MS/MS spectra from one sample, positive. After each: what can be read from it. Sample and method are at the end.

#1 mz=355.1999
MAJOR	86.0957 [C5H12N+]
MODERATE	87.0995 90.9797 91.0519 158.9678
MINOR	55.0558 61.0082 80.9561 84.0804 [C5H10N+] 109.0658 [C7H9O+] 209.0094 217.9268 220.9404 247.1447 [C14H19N2O2+] 248.1503 263.1322 299.0108 339.2316
Best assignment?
Ion formula C21H27N2O3+; adduct and structure open. This scan alone may not settle the call. It comes off at 503 s.

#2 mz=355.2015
MAJOR	86.0967 [C5H12N+]
MODERATE	84.0798 [C5H10N+] 87.1003 89.0610 90.9750 91.0538 [C7H7+]
MINOR	92.0584 111.0449 [C6H7O2+] 132.0804 [C9H10N+] 141.1283 [C9H17O+] 157.0938 168.0744 219.0710 263.1403 [C14H19N2O3+] 264.8657 266.1425 268.8616 288.9353
Which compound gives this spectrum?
Ion formula probably C21H27N2O3+. It comes off at 515 s.

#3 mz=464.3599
MAJOR	171.1375 [C10H19O2+ from *CCOC(=O)C(CC)CCCC]
MODERATE	57.0715 101.0593 [C5H9O2+] 111.1165 [C8H15+] 164.9205
MINOR	90.9743 96.0806 352.8723 355.8823 403.3533 462.2879
Identity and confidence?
Likely Tetraethylene glycol di(2-ethylhexanoate), CCCCC(CC)C(=O)OCCOCCOCCOCCOC(=O)C(CC)CCCC (C24H46O7, [M+NH4]+). This scan alone may not settle the call. It comes off at 616 s.
Possible structures for C24H46O7 [M+NH4]+ (probability): 83% Tetraethylene glycol di(2-ethylhexanoate), CCCCC(CC)C(=O)OCCOCCOCCOCCOC(=O)C(CC)CCCC; 17% something else

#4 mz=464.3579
MAJOR	171.1379 [C10H19O2+]
MODERATE	57.0720 81.0693 [C6H9+] 99.1166 [C7H15+] 139.0400 [C7H7O3+]
MINOR	337.1328 396.9297 402.0335 404.8738 442.8177
What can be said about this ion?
Likely Tetraethylene glycol di(2-ethylhexanoate), CCCCC(CC)C(=O)OCCOCCOCCOCCOC(=O)C(CC)CCCC or a close isomer (C24H46O7, [M+NH4]+). It comes off at 618 s.
Possible structures for C24H46O7 [M+NH4]+ (probability): 36% Tetraethylene glycol di(2-ethylhexanoate), CCCCC(CC)C(=O)OCCOCCOCCOCCOC(=O)C(CC)CCCC; 64% something else

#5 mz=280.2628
MAJOR	55.0544 [C4H7+] 69.0698 [C5H9+] 81.0699 [C6H9+] 83.0852 [C6H11+] 95.0853 [C7H11+] 97.1003 [C7H13+]
MODERATE	57.0698 [C4H9+] 67.0542 [C5H7+] 79.0532 [C6H7+] 93.0704 [C7H9+] 109.1006 [C8H13+] 114.0910 [C6H12NO+] 119.0848 [C9H11+] 123.1162 [C9H15+] 128.1074 [C7H14NO+] 142.1221 [C8H16NO+] 245.2243 [C18H29+] 263.2357 [C18H31O+]
Best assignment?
Tentatively the lipid FA 18:2 amide (C18H33NO, [M+H]+). It comes off at 628 s.

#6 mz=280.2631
MAJOR	55.0543 [C4H7+] 67.0542 [C5H7+] 69.0701 [C5H9+] 81.0699 [C6H9+] 83.0859 [C6H11+] 95.0852 [C7H11+]
MODERATE	57.0703 [C4H9+] 79.0541 [C6H7+] 93.0687 [C7H9+] 97.1008 [C7H13+] 109.1011 [C8H13+] 119.0850 [C9H11+] 123.1179 [C9H15+] 133.1006 [C10H13+] 142.1209 151.1469 [C11H19+] 165.1629 [C12H21+] 263.2372 [C18H31O+]
What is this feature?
Tentatively the lipid FA 18:2 amide (C18H33NO, [M+H]+). It comes off at 628 s.

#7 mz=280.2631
MAJOR	55.0542 [C4H7+] 67.0549 [C5H7+] 69.0703 [C5H9+] 81.0694 [C6H9+] 83.0852 [C6H11+] 95.0856 [C7H11+] 109.1008 [C8H13+]
MODERATE	57.0704 [C4H9+] 79.0542 [C6H7+] 97.1012 [C7H13+] 100.0752 [C5H10NO+] 107.0856 [C8H11+] 123.1158 [C9H15+] 128.1064 [C7H14NO+] 137.1329 [C10H17+] 147.1167 [C11H15+] 245.2253 [C18H29+] 263.2382 [C18H31O+]
Identity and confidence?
Tentatively the lipid FA 18:2 amide (C18H33NO, [M+H]+). It comes off at 631 s.

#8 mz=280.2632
MAJOR	55.0542 [C4H7+] 57.0704 [C4H9+] 69.0701 [C5H9+] 81.0696 [C6H9+] 83.0855 [C6H11+] 95.0857 [C7H11+] 97.1011 [C7H13+] 109.1010 [C8H13+] 123.1164 [C9H15+] 263.2382 [C18H31O+]
MODERATE	67.0549 [C5H7+] 79.0546 [C6H7+] 100.0750 [C5H10NO+] 114.0913 [C6H12NO+] 121.1023 133.1015 [C10H13+] 245.2268 [C18H29+] 280.2636 [C18H34NO+ precursor]
What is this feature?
Tentatively the lipid FA 18:2 amide (C18H33NO, [M+H]+). It comes off at 632 s.

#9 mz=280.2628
MAJOR	55.0544 [C4H7+] 57.0698 [C4H9+] 67.0544 [C5H7+] 69.0697 [C5H9+] 81.0699 [C6H9+] 83.0856 [C6H11+] 95.0849 [C7H11+] 97.1012 [C7H13+] 109.1007 [C8H13+]
MODERATE	79.0540 [C6H7+] 93.0690 [C7H9+] 107.0863 [C8H11+] 111.1160 [C8H15+] 123.1159 [C9H15+] 128.1082 133.1005 [C10H13+] 135.1162 [C10H15+] 137.1317 [C10H17+]
Which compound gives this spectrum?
Tentatively the lipid FA 18:2 amide (C18H33NO, [M+H]+). It comes off at 634 s.

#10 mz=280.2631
MAJOR	55.0541 [C4H7+] 69.0694 [C5H9+] 81.0697 [C6H9+] 97.1010 [C7H13+] 109.1004 [C8H13+]
MODERATE	57.0704 [C4H9+] 67.0539 [C5H7+] 83.0842 [C6H11+] 93.0690 [C7H9+] 95.0854 [C7H11+] 133.1023 [C10H13+] 137.1345 149.1324 [C11H17+] 151.1474 [C11H19+] 165.1626 [C12H21+] 245.2246 [C18H29+] 263.2369 [C18H31O+] 280.2659 [C18H34NO+ precursor]
Annotation?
Tentatively the lipid FA 18:2 amide (C18H33NO, [M+H]+). It comes off at 640 s.

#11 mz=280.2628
MAJOR	69.0700 [C5H9+] 81.0695 [C6H9+] 95.0849 [C7H11+] 97.1014 [C7H13+] 121.1029
MODERATE	55.0553 [C4H7+] 67.0535 [C5H7+] 83.0854 [C6H11+] 86.0612 [C4H8NO+] 93.0704 [C7H9+] 97.0650 [C6H9O+] 109.1019 [C8H13+] 119.0842 [C9H11+] 123.1163 [C9H15+] 135.1186 139.1122 [C9H15O+] 149.0226 280.2633 [C18H34NO+ precursor]
What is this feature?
Tentatively the lipid FA 18:2 amide (C18H33NO, [M+H]+). It comes off at 641 s.

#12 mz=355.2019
MAJOR	86.0959 [C5H12N+] 91.0544 [C7H7+]
MODERATE	59.0603 [C2H7N2+] 84.0804 [C5H10N+] 86.0588 [C4H8NO+] 87.1016 92.0585 151.1463 165.1289 263.1370 [C14H19N2O3+]
MINOR	100.0467 105.0308 112.0757 [C6H10NO+] 142.0725 227.1252 337.2169
Which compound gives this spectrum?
Ion formula C21H27N2O3+; adduct and structure open. This scan alone may not settle the call. It comes off at 655 s.

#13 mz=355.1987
MAJOR	86.0962 [C5H12N+] 91.0539 [C7H7+]
MODERATE	59.0587 84.0807 [C5H10N+] 87.0967 92.0587 152.0695 [C8H10NO2+] 247.1448 [C14H19N2O2+] 263.1403 [C14H19N2O3+] 355.2013 [C21H27N2O3+ precursor]
MINOR	73.0281 [C3H5O2+] 90.9760 104.9929 107.0830 131.0845 [C10H11+] 246.1426 287.0293
Identity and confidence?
Ion formula probably C21H27N2O3+. This scan alone may not settle the call. It comes off at 669 s.

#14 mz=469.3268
MAJOR	187.0354 [C9H8NaO3+] 469.3292 [C28H46NaO4+ precursor]
MODERATE	188.0395
MINOR	71.0859 [C5H11+] 79.0544 [C6H7+] 83.0862 [C6H11+] 90.9771 133.0878 177.1079 178.1166 205.0467 [C9H10NaO4+] 257.2469 [C16H33O2+] 287.0791 329.1025 333.9086 451.3564 453.3435
What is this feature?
Ion formula probably C28H46NaO4+. This ion alone may not settle the call. It comes off at 677 s.

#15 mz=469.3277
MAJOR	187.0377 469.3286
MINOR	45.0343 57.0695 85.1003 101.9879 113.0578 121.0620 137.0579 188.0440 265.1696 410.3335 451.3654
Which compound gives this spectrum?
Ion formula probably C28H46NaO4+. This ion alone may not settle the call. It comes off at 677 s.

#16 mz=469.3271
MAJOR	187.0365 [C9H8NaO3+] 469.3279 [C28H46NaO4+ precursor]
MINOR	45.0333 [C2H5O+] 187.0724 [C10H12NaO2+] 188.0402 239.1743 248.1965 258.2512 331.8862 332.9476 443.8827 451.3614
Best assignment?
Ion formula probably C28H46NaO4+. This ion alone may not settle the call. It comes off at 677 s.

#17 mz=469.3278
MAJOR	187.0359 [C9H8NaO3+] 469.3292 [C28H46NaO4+ precursor]
MINOR	45.0331 [C2H5O+] 45.0420 64.9775 89.0577 90.9769 108.0932 188.0438 205.0495 240.1066 451.3715
Best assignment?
Ion formula probably C28H46NaO4+. This ion alone may not settle the call. It comes off at 679 s.

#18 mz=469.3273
MAJOR	187.0361 [C9H8NaO3+] 469.3284 [C28H46NaO4+ precursor]
MODERATE	188.0414
MINOR	60.0631 89.0594 95.0872 128.9525 283.1740 334.8850 362.9473
What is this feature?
Ion formula probably C28H46NaO4+. This ion alone may not settle the call. It comes off at 680 s.

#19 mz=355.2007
MAJOR	86.0956 [C5H12N+] 91.0534 [C7H7+]
MODERATE	93.0477 263.1417 [C19H19O+] 355.2003 [C21H27N2O3+ precursor]
MINOR	82.9466 83.0475 84.0818 [C5H10N+] 87.0988 89.0370 90.9779 111.1099 172.0753 [C11H10NO+] 180.1733 [C12H22N+] 187.1472 [C14H19+] 220.9309 248.1462 286.9951
What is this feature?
Ion formula C21H27N2O3+; adduct and structure open. This scan alone may not settle the call. It comes off at 680 s.

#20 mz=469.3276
MAJOR	187.0365 [C9H8NaO3+] 469.3288 [C28H46NaO4+ precursor]
MODERATE	188.0407
MINOR	57.0705 [C4H9+] 64.9980 205.0441 374.8571
What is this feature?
Ion formula probably C28H46NaO4+. This ion alone may not settle the call. It comes off at 685 s.

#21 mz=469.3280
MAJOR	187.0361 [C9H8NaO3+] 469.3294 [C28H46NaO4+ precursor]
MINOR	90.9761 133.0845 133.1033 144.0800 177.1210 188.0403 188.9386 205.0451 207.1254 264.9395 305.2774 321.1278 387.1638 402.9662 451.2432 452.3781
What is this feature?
Ion formula probably C28H46NaO4+. This ion alone may not settle the call. It comes off at 692 s.

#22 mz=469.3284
MAJOR	187.0363 [C9H8NaO3+] 469.3304 [C28H46NaO4+ precursor]
MODERATE	188.0397
MINOR	89.0590 138.0602 205.0442 265.1975 319.1584 338.9304 404.2405 407.3353
Best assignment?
Ion formula probably C28H46NaO4+. This ion alone may not settle the call. It comes off at 693 s.

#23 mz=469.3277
MAJOR	187.0366 [C9H8NaO3+] 469.3284 [C28H46NaO4+ precursor]
MINOR	45.0319 82.0715 85.1003 [C6H13+] 107.9636 164.9138 187.0643 188.0412 189.0458 205.0454 [C9H10NaO4+] 284.1779 297.6877 314.8543 334.9016 352.9087
What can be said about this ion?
Ion formula probably C28H46NaO4+. This ion alone may not settle the call. It comes off at 693 s.

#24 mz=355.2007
MAJOR	86.0965 [C5H12N+]
MODERATE	70.9451 91.0543 [C7H7+] 92.0559 151.1125 [C10H15O+] 247.1516 263.1378 [C14H19N2O3+] 355.1988 [C21H27N2O3+ precursor]
MINOR	82.9466 84.0801 [C5H10N+] 218.9165 219.0147 227.1018 319.1588 339.1942
Which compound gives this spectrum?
Ion formula C21H27N2O3+; adduct and structure open. This scan alone may not settle the call. It comes off at 694 s.

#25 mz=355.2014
MAJOR	86.0965 [C5H12N+]
MODERATE	57.0462 57.0697 [C4H9+] 69.0728 91.0544 [C7H7+] 179.0927 [C10H13NO2+•] 355.2019 [C21H27N2O3+ precursor]
MINOR	84.0816 [C5H10N+] 101.0709 [C4H9N2O+] 135.0922 [C8H11N2+] 193.9500 218.9163 220.9325 247.1407 263.1414 [C19H19O+] 264.1444 288.9279 319.1031
What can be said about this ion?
Ion formula C21H27N2O3+; adduct and structure open. This scan alone may not settle the call. It comes off at 694 s.

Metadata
Source: Nepenthes x ventrata
Mass spectrometer: Bruker Daltonics maXis series
Sample metadata: material: leaf blade; time: 72 h; extract: non-polar (MTBE); method: diluted 1:10 injection, positive mode; treatment: untreated (no prey)
Title: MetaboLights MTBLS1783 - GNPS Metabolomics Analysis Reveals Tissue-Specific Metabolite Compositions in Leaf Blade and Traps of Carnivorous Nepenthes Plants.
